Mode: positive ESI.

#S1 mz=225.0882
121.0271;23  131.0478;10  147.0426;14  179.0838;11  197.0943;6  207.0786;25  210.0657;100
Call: Unassigned.

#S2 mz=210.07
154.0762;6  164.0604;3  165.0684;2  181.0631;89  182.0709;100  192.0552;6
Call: Probably not a sample metabolite as such: calcium adduct ion, CaC13H14+. Confidence 0.80.

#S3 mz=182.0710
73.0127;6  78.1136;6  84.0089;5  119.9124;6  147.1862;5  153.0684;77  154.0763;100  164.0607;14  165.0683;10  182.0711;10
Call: Probably not a sample metabolite as such: calcium adduct ion, CaC7H14N2O+. Confidence 0.72.

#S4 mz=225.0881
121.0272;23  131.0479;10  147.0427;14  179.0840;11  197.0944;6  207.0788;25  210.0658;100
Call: No annotation.

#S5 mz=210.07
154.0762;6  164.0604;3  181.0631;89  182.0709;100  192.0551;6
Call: Probably not a sample metabolite as such: calcium adduct ion, CaC13H14+. Confidence 0.80.

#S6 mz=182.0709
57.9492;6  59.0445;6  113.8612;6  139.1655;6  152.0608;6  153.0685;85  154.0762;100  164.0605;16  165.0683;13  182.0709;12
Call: Probably not a sample metabolite as such: calcium adduct ion, CaC7H14N2O+. Confidence 0.72.

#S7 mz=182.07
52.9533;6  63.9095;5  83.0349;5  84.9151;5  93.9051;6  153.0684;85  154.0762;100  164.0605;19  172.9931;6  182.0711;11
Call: Probably not a sample metabolite as such: calcium adduct ion, CaC7H14N2O+. Confidence 0.72.

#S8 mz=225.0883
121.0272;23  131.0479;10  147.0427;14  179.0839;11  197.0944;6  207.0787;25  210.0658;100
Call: No annotation.

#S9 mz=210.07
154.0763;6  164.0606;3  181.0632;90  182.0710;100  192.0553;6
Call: Probably not a sample metabolite as such: calcium adduct ion, CaC13H14+. Confidence 0.80.

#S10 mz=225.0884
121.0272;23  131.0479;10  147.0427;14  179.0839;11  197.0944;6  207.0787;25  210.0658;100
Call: Not annotated.

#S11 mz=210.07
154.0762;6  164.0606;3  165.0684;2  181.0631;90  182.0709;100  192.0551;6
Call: Probably not a sample metabolite as such: calcium adduct ion, CaC13H14+. Confidence 0.80.

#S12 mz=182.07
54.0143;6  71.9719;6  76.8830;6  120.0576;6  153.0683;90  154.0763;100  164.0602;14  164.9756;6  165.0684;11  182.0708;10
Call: Probably not a sample metabolite as such: calcium adduct ion, CaC7H14N2O+. Confidence 0.72.

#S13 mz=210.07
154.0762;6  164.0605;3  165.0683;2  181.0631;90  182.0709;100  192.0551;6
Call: Probably not a sample metabolite as such: calcium adduct ion, CaC13H14+. Confidence 0.80.

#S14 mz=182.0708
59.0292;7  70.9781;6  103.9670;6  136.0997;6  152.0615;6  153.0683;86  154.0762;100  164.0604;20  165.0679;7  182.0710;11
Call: Probably not a sample metabolite as such: calcium adduct ion, CaC7H14N2O+. Confidence 0.72.

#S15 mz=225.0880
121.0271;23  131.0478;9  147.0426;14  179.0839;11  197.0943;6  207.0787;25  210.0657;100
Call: No annotation.

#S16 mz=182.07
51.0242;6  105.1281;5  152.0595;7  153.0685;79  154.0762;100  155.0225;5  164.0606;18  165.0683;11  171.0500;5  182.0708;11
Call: Probably not a sample metabolite as such: calcium adduct ion, CaC7H14N2O+. Confidence 0.72.

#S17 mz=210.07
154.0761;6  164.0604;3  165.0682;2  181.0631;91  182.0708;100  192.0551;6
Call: Probably not a sample metabolite as such: calcium adduct ion, CaC13H14+. Confidence 0.80.

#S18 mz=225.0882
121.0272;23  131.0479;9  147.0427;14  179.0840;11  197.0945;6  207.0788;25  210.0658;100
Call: Not annotated.

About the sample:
Acquired on: LTQ Orbitrap
Sample metadata: material: polyphenol standard compound; run type: standard; extract: 75% methanol with 0.1% formic acid
Study: MSn study of polyphenol standards
Keywords: Reference compounds, Standards, Polyphenols, Flavonoids, MSn fragmentation, Spectral trees
MassIVE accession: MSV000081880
